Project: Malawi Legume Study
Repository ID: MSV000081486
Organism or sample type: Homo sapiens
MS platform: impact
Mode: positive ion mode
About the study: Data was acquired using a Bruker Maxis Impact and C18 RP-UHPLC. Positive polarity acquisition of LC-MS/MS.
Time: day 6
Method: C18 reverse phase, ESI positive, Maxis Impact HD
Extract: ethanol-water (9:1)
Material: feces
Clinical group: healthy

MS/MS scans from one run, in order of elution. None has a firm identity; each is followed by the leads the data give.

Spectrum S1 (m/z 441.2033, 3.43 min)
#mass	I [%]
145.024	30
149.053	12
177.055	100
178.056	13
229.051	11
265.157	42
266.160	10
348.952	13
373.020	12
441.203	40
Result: [M+H]+ of C24H28N2O6; probably Diferuloyl putrescine, COc1cc(C=CC(=O)NCCCCNC(=O)C=Cc2ccc(O)c(OC)c2)ccc1O or a near isomer. Likely class: Cinnamic acids and derivatives.
Chance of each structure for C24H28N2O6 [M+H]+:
- Diferuloyl putrescine, COc1cc(C=CC(=O)NCCCCNC(=O)C=Cc2ccc(O)c(OC)c2)ccc1O: 0.45
- COc1ccc(C=CC(=O)NCCCCNC(=O)C=Cc2ccc(OC)c(O)c2)cc1O: 0.10
- COc1cc(C=CC(=O)NCCCCNC(=O)C=Cc2cccc(O)c2OC)ccc1O: 0.03
- other: 0.42
Assigned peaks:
- 145.024 C4H5N2O4+
- 177.055 C10H9O3+
- 441.203 C24H29N2O6+ (precursor)

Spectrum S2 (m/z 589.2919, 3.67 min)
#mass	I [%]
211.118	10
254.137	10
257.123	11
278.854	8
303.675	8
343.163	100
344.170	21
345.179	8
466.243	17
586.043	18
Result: Ion formula probably C33H39N4O6+. What was isolated is the M+2 isotope of that ion.

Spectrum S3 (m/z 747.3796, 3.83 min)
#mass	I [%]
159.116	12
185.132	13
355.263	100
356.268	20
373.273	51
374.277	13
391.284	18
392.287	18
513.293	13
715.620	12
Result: Ion formula probably C36H59O16+. Likely class: Steroids and steroid derivatives.
Assigned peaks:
- 159.116 C12H15+
- 185.132 C14H17+
- 355.263 C24H35O2+
- 373.273 C24H37O3+
- 391.284 C24H39O4+
- 513.293 C23H45O12+

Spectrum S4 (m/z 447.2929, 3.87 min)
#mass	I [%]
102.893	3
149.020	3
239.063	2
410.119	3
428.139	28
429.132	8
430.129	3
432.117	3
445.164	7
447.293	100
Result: Ion formula probably C21H44NaO8+. This ion alone may not settle the call.

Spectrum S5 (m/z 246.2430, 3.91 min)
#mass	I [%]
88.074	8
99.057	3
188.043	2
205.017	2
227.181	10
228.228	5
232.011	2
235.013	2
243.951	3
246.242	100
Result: Ion formula probably C14H32NO2+.

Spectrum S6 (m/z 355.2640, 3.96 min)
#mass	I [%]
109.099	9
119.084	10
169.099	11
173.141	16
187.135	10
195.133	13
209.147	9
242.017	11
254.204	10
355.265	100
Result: Ion formula probably C24H35O2+.

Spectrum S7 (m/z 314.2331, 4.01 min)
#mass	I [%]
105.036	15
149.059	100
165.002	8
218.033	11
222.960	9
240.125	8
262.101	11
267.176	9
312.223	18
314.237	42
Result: Ion formula probably C17H32NO4+.
Assigned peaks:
- 149.059 C9H9O2+

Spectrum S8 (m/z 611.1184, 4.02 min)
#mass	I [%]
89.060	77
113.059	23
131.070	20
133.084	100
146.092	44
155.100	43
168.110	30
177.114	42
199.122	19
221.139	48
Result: Low-mass fragments fit 89.060 C4H9O2+. Possible markers: 89.060 (polyethylene glycol unit). Formula: undetermined. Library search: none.

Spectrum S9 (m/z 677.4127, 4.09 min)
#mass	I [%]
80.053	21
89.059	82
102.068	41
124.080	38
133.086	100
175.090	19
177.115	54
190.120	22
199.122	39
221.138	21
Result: Low-mass fragments fit 89.059 C4H9O2+. Possible markers: 89.059 (polyethylene glycol unit). Formula: undetermined. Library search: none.

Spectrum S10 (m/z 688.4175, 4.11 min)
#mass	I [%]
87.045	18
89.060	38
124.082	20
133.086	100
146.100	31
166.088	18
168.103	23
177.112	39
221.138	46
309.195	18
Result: Low-mass fragments fit 89.060 C4H9O2+, 87.045 C4H7O2+. Possible markers: 89.060 (polyethylene glycol unit). Formula: undetermined. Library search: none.

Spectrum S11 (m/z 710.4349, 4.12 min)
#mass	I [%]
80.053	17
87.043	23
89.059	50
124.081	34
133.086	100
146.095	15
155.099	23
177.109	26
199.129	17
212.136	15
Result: Low-mass fragments fit 89.059 C4H9O2+, 87.043 C4H7O2+. Possible markers: 89.059 (polyethylene glycol unit). Formula: undetermined. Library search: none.

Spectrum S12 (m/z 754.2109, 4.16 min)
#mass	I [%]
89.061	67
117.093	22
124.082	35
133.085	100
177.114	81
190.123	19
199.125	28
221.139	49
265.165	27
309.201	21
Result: Low-mass fragments fit 89.061 C4H9O2+. Possible markers: 89.061 (polyethylene glycol unit). Formula: undetermined. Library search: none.

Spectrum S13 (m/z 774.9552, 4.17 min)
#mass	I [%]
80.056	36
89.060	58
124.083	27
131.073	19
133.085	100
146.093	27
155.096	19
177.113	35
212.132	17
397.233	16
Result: Low-mass fragments fit 89.060 C4H9O2+. Possible markers: 89.060 (polyethylene glycol unit). Formula: undetermined. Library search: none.

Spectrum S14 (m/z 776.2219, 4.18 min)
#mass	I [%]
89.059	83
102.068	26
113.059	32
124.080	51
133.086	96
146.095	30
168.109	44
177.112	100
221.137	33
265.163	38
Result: Ion formula probably C32H42NO21+. A better scan would help confirm this.
Assigned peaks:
- 89.059 C4H9O2+
- 113.059 C6H9O2+
- 133.086 C6H13O3+
- 177.112 C8H17O4+
- 221.137 C10H21O5+
- 265.163 C12H25O6+

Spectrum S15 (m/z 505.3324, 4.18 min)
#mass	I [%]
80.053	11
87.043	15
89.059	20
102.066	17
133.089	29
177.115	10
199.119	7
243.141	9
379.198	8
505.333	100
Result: Low-mass fragments fit 89.059 C4H9O2+. Possible markers: 89.059 (polyethylene glycol unit). Formula: undetermined. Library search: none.

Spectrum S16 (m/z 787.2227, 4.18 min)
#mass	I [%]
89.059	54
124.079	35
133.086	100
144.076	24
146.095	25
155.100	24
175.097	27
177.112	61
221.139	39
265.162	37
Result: Low-mass fragments fit 144.076 C5H10N3O2+, 89.059 C4H9O2+. Possible markers: 89.059 (polyethylene glycol unit). Formula: undetermined. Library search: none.

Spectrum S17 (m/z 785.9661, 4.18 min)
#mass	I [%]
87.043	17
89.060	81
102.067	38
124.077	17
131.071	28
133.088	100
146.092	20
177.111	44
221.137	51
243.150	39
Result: Low-mass fragments fit 89.060 C4H9O2+, 87.043 C4H7O2+. Possible markers: 89.060 (polyethylene glycol unit). Formula: undetermined. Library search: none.

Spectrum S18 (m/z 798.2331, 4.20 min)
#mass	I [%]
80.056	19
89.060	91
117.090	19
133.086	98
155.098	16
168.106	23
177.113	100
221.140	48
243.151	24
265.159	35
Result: Low-mass fragments fit 89.060 C4H9O2+. Possible markers: 89.060 (polyethylene glycol unit). Formula: undetermined. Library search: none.

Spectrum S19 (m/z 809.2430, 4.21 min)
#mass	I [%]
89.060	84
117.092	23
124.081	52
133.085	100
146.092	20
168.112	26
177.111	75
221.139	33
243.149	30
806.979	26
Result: Low-mass fragments fit 117.092 C6H13O2+, 89.060 C4H9O2+. Possible markers: 89.060 (polyethylene glycol unit). Formula: undetermined. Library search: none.

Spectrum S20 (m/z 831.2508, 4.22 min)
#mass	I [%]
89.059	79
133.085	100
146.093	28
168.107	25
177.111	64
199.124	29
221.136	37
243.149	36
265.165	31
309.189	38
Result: Low-mass fragments fit 89.059 C4H9O2+. Possible markers: 89.059 (polyethylene glycol unit). Formula: undetermined. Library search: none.

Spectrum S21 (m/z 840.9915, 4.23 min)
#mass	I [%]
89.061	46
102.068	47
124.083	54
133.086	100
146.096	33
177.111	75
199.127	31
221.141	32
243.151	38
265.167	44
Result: Low-mass fragments fit 89.061 C4H9O2+. Possible markers: 89.061 (polyethylene glycol unit). Formula: undetermined. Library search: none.

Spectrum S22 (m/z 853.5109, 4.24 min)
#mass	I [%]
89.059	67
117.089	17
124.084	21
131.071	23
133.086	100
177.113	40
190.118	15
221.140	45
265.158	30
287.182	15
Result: Low-mass fragments fit 131.071 C6H11O3+, 89.059 C4H9O2+. Possible markers: 89.059 (polyethylene glycol unit). Formula: undetermined. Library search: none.

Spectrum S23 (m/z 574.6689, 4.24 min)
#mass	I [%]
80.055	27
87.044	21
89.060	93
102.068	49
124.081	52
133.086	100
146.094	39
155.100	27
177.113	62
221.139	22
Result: Low-mass fragments fit 89.060 C4H9O2+, 87.044 C4H7O2+. Possible markers: 89.060 (polyethylene glycol unit). Formula: undetermined. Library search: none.

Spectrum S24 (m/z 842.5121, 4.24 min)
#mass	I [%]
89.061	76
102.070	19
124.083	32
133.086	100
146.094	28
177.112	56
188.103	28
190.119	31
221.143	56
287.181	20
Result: Low-mass fragments fit 89.061 C4H9O2+. Possible markers: 89.061 (polyethylene glycol unit). Formula: undetermined. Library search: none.

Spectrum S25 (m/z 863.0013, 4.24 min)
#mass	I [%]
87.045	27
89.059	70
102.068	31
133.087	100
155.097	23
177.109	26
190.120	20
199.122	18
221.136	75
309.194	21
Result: Low-mass fragments fit 89.059 C4H9O2+, 87.045 C4H7O2+. Possible markers: 89.059 (polyethylene glycol unit). Formula: undetermined. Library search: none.

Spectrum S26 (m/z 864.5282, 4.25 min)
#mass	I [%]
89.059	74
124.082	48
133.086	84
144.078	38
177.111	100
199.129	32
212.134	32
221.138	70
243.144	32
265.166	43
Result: Low-mass fragments fit 89.059 C4H9O2+. Possible markers: 89.059 (polyethylene glycol unit). Formula: undetermined. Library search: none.

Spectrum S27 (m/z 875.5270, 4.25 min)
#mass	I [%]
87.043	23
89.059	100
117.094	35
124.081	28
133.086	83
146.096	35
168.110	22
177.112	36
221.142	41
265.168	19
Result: Low-mass fragments fit 89.059 C4H9O2+, 87.043 C4H7O2+. Possible markers: 89.059 (polyethylene glycol unit). Formula: undetermined. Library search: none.

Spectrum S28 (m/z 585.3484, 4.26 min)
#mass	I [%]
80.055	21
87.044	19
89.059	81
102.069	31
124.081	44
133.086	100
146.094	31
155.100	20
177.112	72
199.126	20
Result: Low-mass fragments fit 89.059 C4H9O2+, 87.044 C4H7O2+. Possible markers: 89.059 (polyethylene glycol unit). Formula: undetermined. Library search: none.

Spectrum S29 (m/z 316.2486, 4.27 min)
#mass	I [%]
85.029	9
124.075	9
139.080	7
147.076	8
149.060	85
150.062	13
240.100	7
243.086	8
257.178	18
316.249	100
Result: Ion formula probably C17H34NO4+. Likely class: Fatty Acyls.
Assigned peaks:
- 85.029 C4H5O2+
- 124.075 C7H10NO+
- 149.060 C9H9O2+
- 316.249 C17H34NO4+ (precursor)

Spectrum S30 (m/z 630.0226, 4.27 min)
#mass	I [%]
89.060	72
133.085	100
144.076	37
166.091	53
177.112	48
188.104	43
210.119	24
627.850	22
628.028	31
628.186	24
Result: Ion formula probably C23H22Br2N9O3+.
Chance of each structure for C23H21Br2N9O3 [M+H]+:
- COc1c(Br)cc(Br)cc1C=NNC(=O)c1nnn(-c2nonc2N)c1CN1CCCc2ccccc21: 0.15
- other: 0.85
Assigned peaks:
- 144.076 C5H10N3O2+
